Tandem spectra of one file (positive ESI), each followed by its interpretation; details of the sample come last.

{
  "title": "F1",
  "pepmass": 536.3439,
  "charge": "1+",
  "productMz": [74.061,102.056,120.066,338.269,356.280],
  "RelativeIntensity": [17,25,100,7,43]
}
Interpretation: Likely formula C26H49NO10 ([M+H]+, ion C26H50NO10+). It comes off at 827 s.
Fragment ions: 356.280 C20H38NO4+ | 120.066 C4H10NO3+ | 102.056 C4H8NO2+ | 74.061 C3H8NO+

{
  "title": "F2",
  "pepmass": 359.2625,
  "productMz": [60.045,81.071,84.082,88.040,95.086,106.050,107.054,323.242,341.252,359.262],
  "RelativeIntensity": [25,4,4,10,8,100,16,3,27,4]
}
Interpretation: Likely formula C19H35NO5 ([M+H]+, ion C19H36NO5+). The selected precursor is its M+1 isotope peak. It comes off at 837 s.

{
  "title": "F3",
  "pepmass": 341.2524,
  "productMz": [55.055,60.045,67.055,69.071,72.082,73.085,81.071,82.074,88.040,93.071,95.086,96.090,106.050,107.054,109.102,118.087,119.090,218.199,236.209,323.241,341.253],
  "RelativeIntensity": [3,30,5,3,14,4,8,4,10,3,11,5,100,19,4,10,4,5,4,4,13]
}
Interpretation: Fragments with one fitting formula: 118.087 C5H12NO2+, 106.050 C3H8NO3+, 95.086 C7H11+, 88.040 C3H6NO2+, 81.071 C6H9+. No formula scored well. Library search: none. It comes off at 841 s.

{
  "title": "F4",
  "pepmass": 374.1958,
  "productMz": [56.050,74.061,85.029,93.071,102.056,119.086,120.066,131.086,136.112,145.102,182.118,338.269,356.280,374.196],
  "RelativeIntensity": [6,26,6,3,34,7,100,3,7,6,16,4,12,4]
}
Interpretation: Fragments with one fitting formula: 145.102 C11H13+, 136.112 C9H14N+, 120.066 C4H10NO3+, 119.086 C9H11+, 102.056 C4H8NO2+, 85.029 C4H5O2+. No formula scored well. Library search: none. It comes off at 829 s.

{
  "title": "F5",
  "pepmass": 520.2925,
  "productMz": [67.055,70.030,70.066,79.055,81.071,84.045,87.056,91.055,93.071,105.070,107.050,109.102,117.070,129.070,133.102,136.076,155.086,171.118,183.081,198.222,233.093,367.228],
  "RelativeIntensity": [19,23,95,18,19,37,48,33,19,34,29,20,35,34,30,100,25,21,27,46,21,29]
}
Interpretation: Best ion formula, uncertain: C28H42NO8+. A better scan would help confirm this. It comes off at 841 s.
Fragment ions: 367.228 C24H31O3+ | 198.222 C13H28N+ | 183.081 C13H11O+ | 171.118 C13H15+ | 155.086 C12H11+ | 133.102 C10H13+ | 129.070 C10H9+ | 117.070 C9H9+ | 109.102 C8H13+ | 107.050 C7H7O+ | 105.070 C8H9+ | 93.071 C7H9+ | 91.055 C7H7+ | 81.071 C6H9+ | 79.055 C6H7+ | 67.055 C5H7+

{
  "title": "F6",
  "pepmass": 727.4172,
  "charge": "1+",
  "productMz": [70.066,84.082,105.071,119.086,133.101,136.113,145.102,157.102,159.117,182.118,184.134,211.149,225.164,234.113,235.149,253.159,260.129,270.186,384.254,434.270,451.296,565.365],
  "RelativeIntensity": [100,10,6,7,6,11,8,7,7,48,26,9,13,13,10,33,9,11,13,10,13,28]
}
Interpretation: Best ion formula, uncertain: C40H59N2O10+. This ion alone may not settle the call. It comes off at 838 s.
Fragment ions: 565.365 C34H49N2O5+ | 451.296 C28H39N2O3+ | 434.270 C28H36NO3+ | 384.254 C24H34NO3+ | 270.186 C18H24NO+ | 260.129 C15H18NO3+ | 253.159 C18H21O+ | 235.149 C18H19+ | 234.113 C13H16NO3+ | 225.164 C17H21+ | 211.149 C16H19+ | 184.134 C10H18NO2+ | 182.118 C10H16NO2+ | 159.117 C12H15+ | 157.102 C12H13+ | 145.102 C11H13+ | 136.113 C9H14N+ | 133.101 C10H13+ | 119.086 C9H11+ | 105.071 C8H9+ | 84.082 C5H10N+ | 70.066 C4H8N+

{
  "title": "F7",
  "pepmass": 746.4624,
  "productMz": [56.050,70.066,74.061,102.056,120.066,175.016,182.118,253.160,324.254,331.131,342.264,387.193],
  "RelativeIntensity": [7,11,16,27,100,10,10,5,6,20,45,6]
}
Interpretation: Fragments with one fitting formula: 120.066 C4H10NO3+, 102.056 C4H8NO2+, 74.061 C3H8NO+. No formula scored well. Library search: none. It comes off at 842 s.

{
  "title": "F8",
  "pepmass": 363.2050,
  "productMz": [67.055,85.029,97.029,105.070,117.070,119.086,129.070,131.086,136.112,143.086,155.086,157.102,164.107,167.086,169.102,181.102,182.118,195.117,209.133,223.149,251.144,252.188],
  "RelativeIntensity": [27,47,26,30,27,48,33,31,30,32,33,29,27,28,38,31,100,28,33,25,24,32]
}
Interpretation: Fragments with one fitting formula: 169.102 C13H13+, 164.107 C10H14NO+, 157.102 C12H13+, 155.086 C12H11+, 143.086 C11H11+, 136.112 C9H14N+, 131.086 C10H11+, 129.070 C10H9+, 119.086 C9H11+, 117.070 C9H9+, 105.070 C8H9+, 97.029 C5H5O2+, 85.029 C4H5O2+. No formula scored well. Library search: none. It comes off at 826 s.

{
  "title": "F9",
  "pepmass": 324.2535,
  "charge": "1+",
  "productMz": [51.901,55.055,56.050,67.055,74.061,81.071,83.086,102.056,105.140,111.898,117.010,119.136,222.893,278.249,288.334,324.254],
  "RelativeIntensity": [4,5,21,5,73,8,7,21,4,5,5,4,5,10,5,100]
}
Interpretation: Best ion formula, uncertain: C19H34NO3+. It comes off at 837 s.
Fragment ions: 324.254 C19H34NO3+ (precursor) | 278.249 C18H32NO+ (CH2O2 lost) | 102.056 C4H8NO2+ | 83.086 C6H11+ | 81.071 C6H9+ | 74.061 C3H8NO+ | 67.055 C5H7+ | 56.050 C3H6N+ | 55.055 C4H7+

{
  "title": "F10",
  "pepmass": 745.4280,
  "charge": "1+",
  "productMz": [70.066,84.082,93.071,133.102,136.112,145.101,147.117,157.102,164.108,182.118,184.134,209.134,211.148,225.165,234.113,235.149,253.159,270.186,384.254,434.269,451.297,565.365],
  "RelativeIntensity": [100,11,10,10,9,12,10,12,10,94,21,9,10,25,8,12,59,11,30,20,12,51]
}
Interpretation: Likely formula C40H60N2O11 ([M+H]+, ion C40H61N2O11+). It comes off at 842 s.
Fragment ions: 565.365 C34H49N2O5+ | 451.297 C28H39N2O3+ | 434.269 C28H36NO3+ | 384.254 C24H34NO3+ | 270.186 C18H24NO+ | 253.159 C18H21O+ | 235.149 C18H19+ | 234.113 C13H16NO3+ | 225.165 C17H21+ | 211.148 C16H19+ | 209.134 C16H17+ | 184.134 C10H18NO2+ | 182.118 C10H16NO2+ | 164.108 C10H14NO+ | 157.102 C12H13+ | 147.117 C11H15+ | 145.101 C11H13+ | 136.112 C9H14N+ | 133.102 C10H13+ | 93.071 C7H9+ | 84.082 C5H10N+ | 70.066 C4H8N+

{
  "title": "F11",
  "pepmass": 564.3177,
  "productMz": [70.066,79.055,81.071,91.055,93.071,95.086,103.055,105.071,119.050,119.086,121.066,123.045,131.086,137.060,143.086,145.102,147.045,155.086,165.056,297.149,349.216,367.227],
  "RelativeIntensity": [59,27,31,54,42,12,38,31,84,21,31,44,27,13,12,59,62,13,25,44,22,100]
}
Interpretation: Tentative formulas, best first: C30H46NO9+ (score 0.76, explains 90%). Under C30H46NO9+: fragments: 367.227 C24H31O3+, 297.149 C19H21O3+, 165.056 C9H9O3+, 155.086 C12H11+, 147.045 C9H7O2+, 145.102 C11H13+, 143.086 C11H11+, 137.060 C8H9O2+, 131.086 C10H11+, 123.045 C7H7O2+, 121.066 C8H9O+, 119.086 C9H11+, 119.050 C8H7O+, 105.071 C8H9+, 103.055 C8H7+, 95.086 C7H11+, 93.071 C7H9+, 91.055 C7H7+, 81.071 C6H9+, 79.055 C6H7+. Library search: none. It comes off at 836 s.

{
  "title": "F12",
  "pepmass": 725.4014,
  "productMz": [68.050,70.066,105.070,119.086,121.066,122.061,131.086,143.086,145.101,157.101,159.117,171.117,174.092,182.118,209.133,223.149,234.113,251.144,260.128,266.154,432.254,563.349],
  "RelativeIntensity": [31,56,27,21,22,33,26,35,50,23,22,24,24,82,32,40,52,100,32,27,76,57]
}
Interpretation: Best ion formula, uncertain: C40H57N2O10+. It comes off at 838 s.
Fragment ions: 563.349 C34H47N2O5+ | 432.254 C28H34NO3+ | 266.154 C18H20NO+ | 260.128 C15H18NO3+ | 251.144 C18H19O+ | 234.113 C13H16NO3+ | 223.149 C17H19+ | 209.133 C16H17+ | 182.118 C10H16NO2+ | 174.092 C11H12NO+ | 171.117 C13H15+ | 159.117 C12H15+ | 157.101 C12H13+ | 145.101 C11H13+ | 143.086 C11H11+ | 131.086 C10H11+ | 122.061 C7H8NO+ | 121.066 C8H9O+ | 119.086 C9H11+ | 105.070 C8H9+ | 70.066 C4H8N+ | 68.050 C4H6N+

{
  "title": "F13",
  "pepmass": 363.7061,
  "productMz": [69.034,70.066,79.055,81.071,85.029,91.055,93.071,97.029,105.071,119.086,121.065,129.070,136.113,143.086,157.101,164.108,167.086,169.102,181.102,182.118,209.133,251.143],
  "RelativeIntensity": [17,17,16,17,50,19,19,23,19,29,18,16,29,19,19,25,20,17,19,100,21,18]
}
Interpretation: Fragments with one fitting formula: 157.101 C12H13+, 143.086 C11H11+, 136.113 C9H14N+, 129.070 C10H9+, 121.065 C8H9O+, 119.086 C9H11+, 105.071 C8H9+, 97.029 C5H5O2+, 93.071 C7H9+, 91.055 C7H7+, 85.029 C4H5O2+, 81.071 C6H9+. Often a marker: 91.055 (benzyl or tropylium); isomers are possible. No formula scored well. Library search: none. It comes off at 839 s.

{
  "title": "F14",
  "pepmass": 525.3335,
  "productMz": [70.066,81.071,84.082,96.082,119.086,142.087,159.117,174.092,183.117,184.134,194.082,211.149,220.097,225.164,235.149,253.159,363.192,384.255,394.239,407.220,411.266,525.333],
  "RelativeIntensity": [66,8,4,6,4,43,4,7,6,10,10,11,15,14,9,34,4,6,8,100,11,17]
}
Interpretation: Fragments with one fitting formula: 142.087 C7H12NO2+, 96.082 C6H10N+, 81.071 C6H9+. No formula scored well. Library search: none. It comes off at 828 s.

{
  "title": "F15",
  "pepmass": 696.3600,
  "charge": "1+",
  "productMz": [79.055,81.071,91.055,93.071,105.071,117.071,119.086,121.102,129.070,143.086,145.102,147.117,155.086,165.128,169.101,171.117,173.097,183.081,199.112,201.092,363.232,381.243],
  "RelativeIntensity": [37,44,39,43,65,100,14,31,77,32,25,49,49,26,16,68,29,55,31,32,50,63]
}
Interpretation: Tentative formulas, best first: C35H54NO13+ (score 0.55, explains 100%). If right, neutral C35H50O13, [M+NH4]+. Under C35H54NO13+: main product ions: 381.243 C25H33O3+, 363.232 C25H31O2+, 201.092 C13H13O2+, 199.112 C14H15O+, 183.081 C13H11O+, 173.097 C12H13O+, 171.117 C13H15+, 169.101 C13H13+, 165.128 C11H17O+, 155.086 C12H11+, 147.117 C11H15+, 145.102 C11H13+, 143.086 C11H11+, 129.070 C10H9+, 121.102 C9H13+, 119.086 C9H11+, 117.071 C9H9+, 105.071 C8H9+, 93.071 C7H9+, 91.055 C7H7+, 81.071 C6H9+, 79.055 C6H7+. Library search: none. It comes off at 835 s.

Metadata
Organism: Bacillus amyloliquefaciens
Instrument: Q Exactive
Preparation in this study: Strains cultured, extracted and analyzed by LC-MS/MS on a Q Exactive.
Strain: GZYCT-4
Study: Tiny Earth JGI strains Batch 1
Tags: Tiny Earth, JGI, Antibiotic Discovery
